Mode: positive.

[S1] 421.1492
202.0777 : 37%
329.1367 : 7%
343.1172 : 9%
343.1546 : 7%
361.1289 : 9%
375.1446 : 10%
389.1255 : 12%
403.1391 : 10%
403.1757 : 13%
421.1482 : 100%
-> Likely formula C21H24O9 ([M+H]+, ion C21H25O9+). tR 5.6 min.
Peak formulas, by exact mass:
- 343.1172 = C19H19O6+ (C2H6O3 lost)
- 343.1546 = C20H23O5+ (CH2O4 lost)
- 361.1289 = C19H21O7+ (C2H4O2 lost)
- 375.1446 = C20H23O7+ (CH2O2 lost)
- 403.1391 = C21H23O8+ (H2O lost)
- 421.1482 = precursor

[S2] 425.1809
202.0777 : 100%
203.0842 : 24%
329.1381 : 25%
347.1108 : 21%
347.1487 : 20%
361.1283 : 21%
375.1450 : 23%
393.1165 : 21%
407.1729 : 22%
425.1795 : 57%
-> Likely formula C21H28O9 ([M+H]+, ion C21H29O9+). tR 5.6 min.
Peak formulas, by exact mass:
- 329.1381 = C19H21O5+ (C2H8O4 lost)
- 347.1487 = C19H23O6+ (C2H6O3 lost)
- 361.1283 = C19H21O7+ (C2H8O2 lost)
- 425.1795 = precursor

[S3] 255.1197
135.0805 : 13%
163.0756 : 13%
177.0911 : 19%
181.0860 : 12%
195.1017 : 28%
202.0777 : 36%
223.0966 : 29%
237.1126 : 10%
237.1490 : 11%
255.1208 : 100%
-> Ion formula probably C11H20NaO5+. This ion alone may not settle the call. tR 5.6 min.

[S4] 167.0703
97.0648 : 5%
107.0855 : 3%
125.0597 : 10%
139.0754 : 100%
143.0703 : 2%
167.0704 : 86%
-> The ion is C9H11O3+. A better scan would help confirm this. tR 5.6 min.
Peak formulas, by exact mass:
- 97.0648 = C6H9O+ (C3H2O2 lost)
- 125.0597 = C7H9O2+ (C2H2O lost)
- 139.0754 = C8H11O2+ (CO lost)
- 167.0704 = precursor

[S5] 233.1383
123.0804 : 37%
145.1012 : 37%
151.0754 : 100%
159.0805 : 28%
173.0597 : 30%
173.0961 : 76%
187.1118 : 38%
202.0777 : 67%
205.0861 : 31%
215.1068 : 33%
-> The ion is C11H21O5+. This ion alone may not settle the call. tR 5.6 min.

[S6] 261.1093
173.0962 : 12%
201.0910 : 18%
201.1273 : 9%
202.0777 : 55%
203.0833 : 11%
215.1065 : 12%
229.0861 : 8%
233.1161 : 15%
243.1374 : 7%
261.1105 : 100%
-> Unassigned. tR 5.7 min.

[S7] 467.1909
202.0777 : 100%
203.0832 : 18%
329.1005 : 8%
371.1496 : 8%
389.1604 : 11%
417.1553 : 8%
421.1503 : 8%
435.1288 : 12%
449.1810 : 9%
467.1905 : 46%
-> Ion formula probably C23H31O10+. tR 5.7 min.
Peak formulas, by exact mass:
- 371.1496 = C21H23O6+ (C2H8O4 lost)
- 389.1604 = C21H25O7+ (C2H6O3 lost)
- 417.1553 = C22H25O8+ (CH6O2 lost)
- 421.1503 = C21H25O9+ (C2H6O lost)
- 449.1810 = C23H29O9+ (H2O lost)
- 467.1905 = precursor

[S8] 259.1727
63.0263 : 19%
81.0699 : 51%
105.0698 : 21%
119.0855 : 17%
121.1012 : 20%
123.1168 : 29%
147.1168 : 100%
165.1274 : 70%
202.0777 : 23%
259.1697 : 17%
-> Small ions: 123.1168 C9H15+, 81.0699 C6H9+. Ranked ion formulas (unconfirmed): C14H27O2S+ (81% of fragment height). tR 5.8 min.

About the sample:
Listed for the study as a whole: Synechococcus, environmental samples
MS platform: Orbitrap Exploris 480
Material: DOM extract with medium algal extract (15 ug)
Method: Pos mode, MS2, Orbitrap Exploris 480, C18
Title: DOM Interlab Ring Trial LCMS - Lab 26
MassIVE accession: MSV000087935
